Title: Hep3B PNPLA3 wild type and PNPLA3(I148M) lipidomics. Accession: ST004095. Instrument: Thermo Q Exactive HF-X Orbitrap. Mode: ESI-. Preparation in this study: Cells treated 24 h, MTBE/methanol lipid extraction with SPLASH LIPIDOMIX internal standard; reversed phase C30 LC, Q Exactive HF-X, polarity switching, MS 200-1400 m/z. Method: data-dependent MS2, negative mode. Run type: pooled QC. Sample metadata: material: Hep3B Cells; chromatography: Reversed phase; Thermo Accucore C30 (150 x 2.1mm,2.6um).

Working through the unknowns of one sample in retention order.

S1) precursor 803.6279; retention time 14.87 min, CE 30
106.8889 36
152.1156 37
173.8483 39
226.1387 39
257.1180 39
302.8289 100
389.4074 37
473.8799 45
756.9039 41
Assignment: Tentative composition C44H88N2O8P-. A better scan would help confirm this. Much of the strong signal is not assigned to this ion.

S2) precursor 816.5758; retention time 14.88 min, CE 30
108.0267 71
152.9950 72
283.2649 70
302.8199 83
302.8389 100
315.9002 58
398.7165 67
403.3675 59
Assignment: Tentative composition C44H83NO10P-. Much of the strong signal is not assigned to this ion.

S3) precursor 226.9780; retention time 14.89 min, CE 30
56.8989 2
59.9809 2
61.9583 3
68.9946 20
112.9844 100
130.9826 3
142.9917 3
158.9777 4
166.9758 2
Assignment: Likely inorganic or metal-containing ion. A better scan would help confirm this.

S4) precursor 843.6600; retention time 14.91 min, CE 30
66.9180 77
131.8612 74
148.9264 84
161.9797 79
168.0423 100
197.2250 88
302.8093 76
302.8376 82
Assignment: Tentative composition C47H92N2O8P-. A better scan would help confirm this. Much of the strong signal is not assigned to this ion. The spectrum may be mixed.

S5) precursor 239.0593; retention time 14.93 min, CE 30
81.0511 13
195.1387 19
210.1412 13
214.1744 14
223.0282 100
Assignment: Candidate ion formulas, none certain: C8H15O6S- (score 0.41, explains 39%).

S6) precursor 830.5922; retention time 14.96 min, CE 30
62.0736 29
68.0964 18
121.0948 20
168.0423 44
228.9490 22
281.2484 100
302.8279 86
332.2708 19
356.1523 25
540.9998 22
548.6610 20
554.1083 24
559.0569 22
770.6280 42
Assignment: Probably PC 36:2, C44H84NO8P, as [M+HCOO]-. Much of the strong signal is not assigned to this ion. The spectrum may be mixed.

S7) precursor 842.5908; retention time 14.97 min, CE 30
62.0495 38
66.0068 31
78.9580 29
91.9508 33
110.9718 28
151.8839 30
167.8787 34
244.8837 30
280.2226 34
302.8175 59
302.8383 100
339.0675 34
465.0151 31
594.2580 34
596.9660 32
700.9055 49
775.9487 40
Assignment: Tentative composition C46H85NO10P-. A better scan would help confirm this. Much of the strong signal is not assigned to this ion.

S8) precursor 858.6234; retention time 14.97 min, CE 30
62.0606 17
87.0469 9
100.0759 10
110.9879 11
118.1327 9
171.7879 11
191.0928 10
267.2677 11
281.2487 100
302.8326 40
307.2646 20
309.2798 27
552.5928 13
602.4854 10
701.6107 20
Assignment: Probably PC 38:2, C46H88NO8P, as [M+HCOO]-.
Fragment ions: 62.0606 C2H8NO-; 100.0759 C5H10NO-; 191.0928 C8H15O5-; 281.2487 C18H33O2-; 307.2646 C20H35O2-; 309.2798 C20H37O2-

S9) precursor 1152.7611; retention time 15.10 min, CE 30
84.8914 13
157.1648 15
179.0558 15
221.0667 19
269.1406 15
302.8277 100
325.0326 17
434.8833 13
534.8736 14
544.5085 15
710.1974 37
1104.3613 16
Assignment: Tentative composition C59H110NO20-. A better scan would help confirm this. Much of the strong signal is not assigned to this ion.

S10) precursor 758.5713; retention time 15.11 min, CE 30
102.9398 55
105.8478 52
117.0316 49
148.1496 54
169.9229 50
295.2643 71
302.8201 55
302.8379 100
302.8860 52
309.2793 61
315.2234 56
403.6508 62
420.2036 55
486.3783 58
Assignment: Composition C42H81NO8P-; not identified further. A better scan would help confirm this. Much of the strong signal is not assigned to this ion.

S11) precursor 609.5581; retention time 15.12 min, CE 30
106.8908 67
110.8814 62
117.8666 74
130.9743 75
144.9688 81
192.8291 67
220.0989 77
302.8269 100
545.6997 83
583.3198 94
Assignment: Likely inorganic or metal-containing ion.

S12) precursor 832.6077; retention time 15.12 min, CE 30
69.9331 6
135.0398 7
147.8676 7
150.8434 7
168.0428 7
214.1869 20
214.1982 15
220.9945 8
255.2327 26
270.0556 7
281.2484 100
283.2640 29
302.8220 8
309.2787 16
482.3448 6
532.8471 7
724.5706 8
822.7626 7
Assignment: Likely formula C44H86NO8P ([M+HCOO]-, ion C45H87NO10P-). Class: Glycerophospholipids.
Fragment ions: 168.0428 C4H11NO4P-; 255.2327 C16H31O2-; 281.2484 C18H33O2-; 283.2640 C18H35O2-; 309.2787 C20H37O2-

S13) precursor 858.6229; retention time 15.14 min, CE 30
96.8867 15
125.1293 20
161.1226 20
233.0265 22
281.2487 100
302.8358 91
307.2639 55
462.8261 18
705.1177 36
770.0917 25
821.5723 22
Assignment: Tentative composition C47H89NO10P-. Much of the strong signal is not assigned to this ion.

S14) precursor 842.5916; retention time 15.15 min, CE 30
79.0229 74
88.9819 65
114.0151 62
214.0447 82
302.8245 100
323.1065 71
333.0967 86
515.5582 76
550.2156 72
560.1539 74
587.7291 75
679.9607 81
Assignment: Tentative composition C46H85NO10P-. Much of the strong signal is not assigned to this ion.

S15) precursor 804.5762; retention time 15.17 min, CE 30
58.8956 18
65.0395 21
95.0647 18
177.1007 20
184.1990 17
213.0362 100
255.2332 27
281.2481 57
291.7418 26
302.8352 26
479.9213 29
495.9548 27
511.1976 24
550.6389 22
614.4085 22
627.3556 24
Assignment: Composition C43H83NO10P-; not identified further.

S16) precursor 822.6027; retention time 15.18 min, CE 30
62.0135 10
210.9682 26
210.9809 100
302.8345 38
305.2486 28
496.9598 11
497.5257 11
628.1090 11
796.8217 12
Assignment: Likely formula C47H86NO8P ([M-H]-, ion C47H85NO8P-). A better scan would help confirm this.
Fragment ions: 305.2486 C20H33O2-
